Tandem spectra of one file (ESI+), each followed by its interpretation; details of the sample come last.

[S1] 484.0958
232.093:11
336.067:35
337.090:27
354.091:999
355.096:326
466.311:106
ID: Candidate ion formulas, none certain: C26H18N3O5S+, score 0.18. tR 24.7 min. CE 35.

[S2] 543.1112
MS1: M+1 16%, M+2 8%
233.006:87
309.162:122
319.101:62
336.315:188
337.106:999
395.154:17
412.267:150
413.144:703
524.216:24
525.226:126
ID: Candidate ion formulas, none certain: C21H28KO14+, score 0.44. tR 24.7 min. CE 35.

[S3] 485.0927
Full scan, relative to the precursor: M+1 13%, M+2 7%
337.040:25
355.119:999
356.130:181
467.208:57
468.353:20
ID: Candidate ion formulas, none certain: C21H25O9S2+, score 0.70. If right, neutral C21H24O9S2, [M+H]+. tR 24.7 min. CE 35.

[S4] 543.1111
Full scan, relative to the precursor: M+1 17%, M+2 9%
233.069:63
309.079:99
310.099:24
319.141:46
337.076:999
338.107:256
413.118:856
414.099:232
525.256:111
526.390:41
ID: Candidate ion formulas, none certain: C22H27N2O10S2+, score 0.11. tR 24.8 min. CE 35.

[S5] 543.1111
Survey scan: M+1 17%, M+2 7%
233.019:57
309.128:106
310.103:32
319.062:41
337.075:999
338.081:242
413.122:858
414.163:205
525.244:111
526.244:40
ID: Candidate ion formulas, none certain: C22H27N2O10S2+, score 0.09. tR 24.9 min. CE 35.

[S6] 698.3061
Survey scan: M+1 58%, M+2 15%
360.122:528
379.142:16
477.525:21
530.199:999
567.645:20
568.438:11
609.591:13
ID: Candidate ion formulas, none certain: C30H54NO13P2+, score 0.48. tR 25.1 min. CE 35.

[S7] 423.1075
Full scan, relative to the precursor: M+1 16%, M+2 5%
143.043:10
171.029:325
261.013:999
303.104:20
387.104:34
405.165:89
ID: Unassigned. tR 25.6 min. CE 35.

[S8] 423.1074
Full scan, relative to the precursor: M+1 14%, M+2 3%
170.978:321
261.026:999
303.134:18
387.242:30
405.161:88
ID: Unassigned. tR 25.7 min. CE 35.

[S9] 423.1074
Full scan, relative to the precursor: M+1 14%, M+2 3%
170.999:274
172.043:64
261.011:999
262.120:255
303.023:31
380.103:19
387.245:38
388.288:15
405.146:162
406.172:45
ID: Unassigned. tR 25.7 min. CE 35.

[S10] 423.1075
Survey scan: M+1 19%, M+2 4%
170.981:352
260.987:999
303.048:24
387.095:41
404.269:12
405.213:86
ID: Candidate ion formulas, none certain: C15H25N2O8P2+, score 0.13. tR 25.8 min. CE 35.

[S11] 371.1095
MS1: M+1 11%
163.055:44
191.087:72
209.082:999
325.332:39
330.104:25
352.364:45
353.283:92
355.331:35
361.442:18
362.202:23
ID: Candidate ion formulas, none certain: C13H24O10P+, score 0.35. tR 25.8 min. CE 35.

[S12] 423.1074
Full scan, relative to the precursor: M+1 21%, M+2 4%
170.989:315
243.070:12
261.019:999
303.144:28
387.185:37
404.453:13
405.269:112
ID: Candidate ion formulas, none certain: C15H25N2O8P2+, score 0.12. tR 25.8 min. CE 35.

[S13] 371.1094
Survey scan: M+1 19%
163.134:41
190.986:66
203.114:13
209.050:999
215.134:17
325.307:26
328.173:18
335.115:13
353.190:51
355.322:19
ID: Candidate ion formulas, none certain: C16H23N2O4S2+, score 0.18. tR 25.9 min. CE 35.

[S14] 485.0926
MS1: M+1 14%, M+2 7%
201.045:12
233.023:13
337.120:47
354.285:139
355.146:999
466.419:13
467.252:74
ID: Unknown. tR 25.9 min. CE 35.

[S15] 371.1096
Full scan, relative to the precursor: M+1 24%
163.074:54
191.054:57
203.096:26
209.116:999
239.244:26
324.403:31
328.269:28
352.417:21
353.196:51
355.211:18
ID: Candidate ion formulas, none certain: C18H20NaO7+, score 0.21. tR 25.9 min. CE 35.

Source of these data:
Listed for the study as a whole: Petroselinum crispum, blank sample
Acquired on: LTQ-FT (Thermo Fisher Scientific)
Run details: treatment: cultivation shelf grown, 15N labeled; cultivar: Paramount; organism: Petroselinum crispum; tissue: root
Project: LC-MS analysis of parsley
Repository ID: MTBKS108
